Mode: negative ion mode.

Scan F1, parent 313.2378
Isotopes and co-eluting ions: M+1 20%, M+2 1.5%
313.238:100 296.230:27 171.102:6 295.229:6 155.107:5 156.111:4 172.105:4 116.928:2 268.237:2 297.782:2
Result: C18H33O4-; most likely C18H34O4 as [M-H]-. No structure assigned. Retention 5.1 min. CE 30.

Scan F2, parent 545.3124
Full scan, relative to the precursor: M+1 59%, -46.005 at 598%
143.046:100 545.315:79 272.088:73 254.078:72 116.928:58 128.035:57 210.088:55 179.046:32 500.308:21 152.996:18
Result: Formula: undetermined. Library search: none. Retention 5.1 min. CE 30.

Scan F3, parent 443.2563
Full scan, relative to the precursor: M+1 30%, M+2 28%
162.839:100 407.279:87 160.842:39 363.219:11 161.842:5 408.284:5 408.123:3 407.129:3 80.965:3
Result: Composition C24H40ClO5-; not identified further. Much of the strong signal is not assigned to this ion. Retention 5.1 min. CE 30.

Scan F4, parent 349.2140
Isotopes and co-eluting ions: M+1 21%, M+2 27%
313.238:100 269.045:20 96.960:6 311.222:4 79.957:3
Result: C18H34ClO4-; most likely C18H34O4 as [M+Cl]-. No structure assigned. Likely class: Fatty Acyls. Confidence 0.79. Retention 5.1 min. CE 30.
Assigned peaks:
m/z 313.238 C18H33O4- (loss of HCl)
Structure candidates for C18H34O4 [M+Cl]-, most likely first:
9-hydroxy-9-(5-pentyloxolan-2-yl)nonanoic acid, CCCCCC1CCC(C(O)CCCCCCCC(=O)O)O1 (0.10)
other (0.90)

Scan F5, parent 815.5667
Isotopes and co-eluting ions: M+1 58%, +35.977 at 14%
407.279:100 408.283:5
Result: Composition C48H79O10-; not identified further. A better scan would help confirm this. Confidence 0.96. Retention 5.1 min. CE 30.
Assigned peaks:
m/z 407.279 C24H39O5-

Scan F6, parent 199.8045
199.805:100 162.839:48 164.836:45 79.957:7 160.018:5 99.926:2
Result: Likely inorganic or metal-containing ion. Confidence 0.80. Retention 5.1 min. CE 30.

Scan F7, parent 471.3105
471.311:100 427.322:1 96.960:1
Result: Ion formula probably C29H43O5-. A better scan would help confirm this. Confidence 0.81. The spectrum may be mixed. Retention 5.1 min. CE 30.
Assigned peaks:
m/z 427.322 C28H43O3- (loss of CO2)
m/z 471.311 C29H43O5- (precursor)
Structure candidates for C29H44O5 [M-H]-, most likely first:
Camphoratin B, C=C(CCC(C)C1CCC2C3=C(C(=O)CC21C)C1(C)CCC(O)C(C)C1CC3O)C(C)C(=O)O (0.33)
CC(=O)C1CCC2(C(=O)O)CCC3(C)C(CCC4C5(C)CCC(=O)C(C)(C)C5C(O)CC43C)C12 (0.03)
other (0.64)

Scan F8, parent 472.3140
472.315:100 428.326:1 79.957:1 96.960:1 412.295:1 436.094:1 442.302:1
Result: Ion formula probably C29H43O5-. The selected precursor is its M+1 isotope peak. The spectrum may be mixed. Retention 5.1 min. CE 30.

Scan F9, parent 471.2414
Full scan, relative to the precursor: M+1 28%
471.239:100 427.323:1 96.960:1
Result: Composition C24H39O7S-; not identified further. A better scan would help confirm this. Retention 5.1 min. CE 30.

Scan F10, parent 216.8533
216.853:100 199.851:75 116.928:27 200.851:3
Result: Likely inorganic or metal-containing ion. Confidence 0.80. Retention 5.1 min. CE 30.

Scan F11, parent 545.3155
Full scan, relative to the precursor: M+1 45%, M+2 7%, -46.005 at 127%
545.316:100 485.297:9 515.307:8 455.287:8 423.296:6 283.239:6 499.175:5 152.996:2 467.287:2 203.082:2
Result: Formula: undetermined. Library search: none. Retention 5.1 min. CE 30.

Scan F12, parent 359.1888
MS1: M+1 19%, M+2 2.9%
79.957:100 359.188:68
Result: C18H31O5S-; most likely C18H32O5S as [M-H]-. No structure assigned. Likely class: Fatty Acyls. Confidence 0.87. Retention 5.1 min. CE 30.
Structure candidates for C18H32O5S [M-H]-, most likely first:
12-sulfooctadeca-9,12-dienoic acid, CCCCCC=C(CC=CCCCCCCCC(=O)O)S(=O)(=O)O (0.17)
CCCCCC=CC=CC(CCCCCCCC(=O)O)S(=O)(=O)O (in silico) (0.09)
2-sulfooctadeca-9,12-dienoic acid, CCCCCC=CCC=CCCCCCCC(C(=O)O)S(=O)(=O)O (0.03)
CCCCCC=CC(C=CCCCCCCCC(=O)O)S(=O)(=O)O (in silico) (0.03)
other (0.68)

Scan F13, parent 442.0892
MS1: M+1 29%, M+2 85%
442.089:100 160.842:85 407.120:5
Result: Likely inorganic or metal-containing ion. A better scan would help confirm this. Confidence 0.78. Retention 5.1 min. CE 30.

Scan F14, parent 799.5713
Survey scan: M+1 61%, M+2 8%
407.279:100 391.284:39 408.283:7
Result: Ion formula probably C48H79O9-. Confidence 0.58. Retention 5.1 min. CE 30.
Assigned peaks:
m/z 391.284 C24H39O4-
m/z 407.279 C24H39O5-

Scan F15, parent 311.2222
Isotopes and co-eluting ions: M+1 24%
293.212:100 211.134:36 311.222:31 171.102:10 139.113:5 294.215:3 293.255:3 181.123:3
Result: C18H31O4-; most likely C18H32O4 as [M-H]-. No structure assigned. Likely class: Fatty Acyls. Confidence 0.98. Retention 5.1 min. CE 30.
Assigned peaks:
m/z 139.113 C9H15O- (loss of C9H16O3)
m/z 171.102 C9H15O3- (loss of C9H16O)
m/z 211.134 C12H19O3- (loss of C6H12O)
m/z 293.212 C18H29O3- (loss of H2O)
m/z 311.222 C18H31O4- (precursor)

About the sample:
Sample origin: Mus musculus
Mass spectrometer: Thermo Orbitrap Exploris 120
Treatment: sodium fluoride (gavage)
Extract: 80% methanol-water
Strain: C57BL/6J
Dose: 12 mg/kg
Material: ileal contents
Time: 8 weeks
Study: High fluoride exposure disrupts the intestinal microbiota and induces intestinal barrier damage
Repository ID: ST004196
